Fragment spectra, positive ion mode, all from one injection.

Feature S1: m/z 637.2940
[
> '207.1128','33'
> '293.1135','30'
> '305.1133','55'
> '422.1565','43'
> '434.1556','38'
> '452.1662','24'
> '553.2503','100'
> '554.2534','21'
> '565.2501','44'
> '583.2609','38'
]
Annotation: Mass differences fit 3 H2O to 583.2609. No confident formula. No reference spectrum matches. Elutes at 119 s.

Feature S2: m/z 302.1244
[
> '118.0863','34' <C5H12NO2+>
> '130.0652','42' <C9H8N+>
> '139.0390','40' <C7H7O3+>
> '144.0656','19' <C6H10NO3+>
> '158.0965','74' <C11H12N+>
> '167.0340','15' <C8H7O4+>
> '220.0969','16' <C12H14NO3+ loss of CH6O4>
> '238.1075','100' <C12H16NO4+ loss of CH2O2 + H2O>
> '256.1180','16' <C12H18NO5+ loss of CH2O2>
> '284.1135','41' <C13H18NO6+ loss of H2O>
]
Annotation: Ion C13H20NO7+, likely [M+H]+ of C13H19NO7; structure open. Estimated probability 0.89. Elutes at 119 s.

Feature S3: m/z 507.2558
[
> '238.1075','34' <C12H16NO4+>
> '256.1181','100' <C12H18NO5+>
> '265.1162','42'
> '270.1337','47' <C13H20NO5+>
> '284.1130','66' <C13H18NO6+>
> '302.1233','40' <C13H20NO7+>
> '328.1945','47'
> '390.1761','39' <C17H28NO9+>
> '425.2284','33' <C21H33N2O7+ loss of CH6O4>
> '461.2495','64' <C21H37N2O9+ loss of CH2O2>
]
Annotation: Tentative composition C22H39N2O11+. Estimated probability 0.64. Elutes at 119 s.

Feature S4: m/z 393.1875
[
> '174.1125','7' <C8H16NO3+>
> '238.1075','55'
> '239.1108','4'
> '256.1180','28' <C12H18NO5+>
> '266.1024','7' <C13H16NO5+>
> '284.1130','6' <C13H18NO6+>
> '340.1393','35' <C16H22NO7+ loss of 2 H2O + NH3>
> '341.1428','4'
> '358.1498','100' <C16H24NO8+ loss of H2O + NH3>
> '359.1532','11'
]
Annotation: Tentative composition C16H29N2O9+. Another ion of the same compound would help confirm this. Estimated probability 0.78. Elutes at 121 s.

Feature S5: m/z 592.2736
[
> '284.1129','64' <C13H18NO6+>
> '464.2394','97'
> '476.2394','58'
> '494.2491','26' <C24H36N3O8+ loss of C2H2N4O>
> '508.2283','100' <C24H34N3O9+ loss of C2H4N4>
> '509.2320','20'
> '520.2275','25'
> '538.2395','69' <C26H32N7O6+ loss of 3 H2O>
> '539.2405','19'
> '574.2614','25' <C26H36N7O8+ loss of H2O>
]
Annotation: Tentative composition C26H38N7O9+. A better scan would help confirm this. Estimated probability 0.70. Elutes at 120 s.

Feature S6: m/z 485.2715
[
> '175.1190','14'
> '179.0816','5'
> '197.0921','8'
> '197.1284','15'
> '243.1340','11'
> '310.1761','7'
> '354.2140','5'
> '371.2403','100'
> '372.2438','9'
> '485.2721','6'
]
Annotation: No confident formula. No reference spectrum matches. Elutes at 119 s.

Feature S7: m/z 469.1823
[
> '114.0550','24' <C5H8NO2+>
> '128.0706','28' <C6H10NO2+>
> '146.0812','91' <C6H12NO3+>
> '152.0706','52' <C8H10NO2+>
> '166.0864','40' <C9H12NO2+>
> '170.0812','32' <C8H12NO3+>
> '264.1231','66' <C14H18NO4+>
> '282.1337','44' <C14H20NO5+>
> '292.1179','74' <C15H18NO5+>
> '310.1285','100' <C15H20NO6+>
]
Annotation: Tentative composition C21H29N2O10+. Another ion of the same compound would help confirm this. Estimated probability 0.53. Elutes at 113 s.

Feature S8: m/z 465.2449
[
> '164.1071','10' <C10H14NO+>
> '240.1596','13' <C13H22NO3+>
> '319.2016','10' <C18H27N2O3+>
> '331.2018','8' <C19H27N2O3+>
> '337.2122','14' <C18H29N2O4+>
> '349.2122','9' <C19H29N2O4+>
> '381.2022','100' <C19H29N2O6+ loss of CH8O4>
> '382.2053','14'
> '393.2022','25' <C20H29N2O6+ loss of H8O4>
> '411.2128','30' <C20H31N2O7+ loss of 3 H2O>
]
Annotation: Tentative composition C20H37N2O10+. Estimated probability 0.65. Elutes at 120 s.

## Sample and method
Organism or sample type: Streptomyces atratus
Acquired on: Q Exactive
Strain: Streptomyces atratus
Extract: methanol-water (1:1)
Method: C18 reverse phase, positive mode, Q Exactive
Material: culture supernatant
Medium: R2A
Study: Populus trees 153 microbial isolates
Accession: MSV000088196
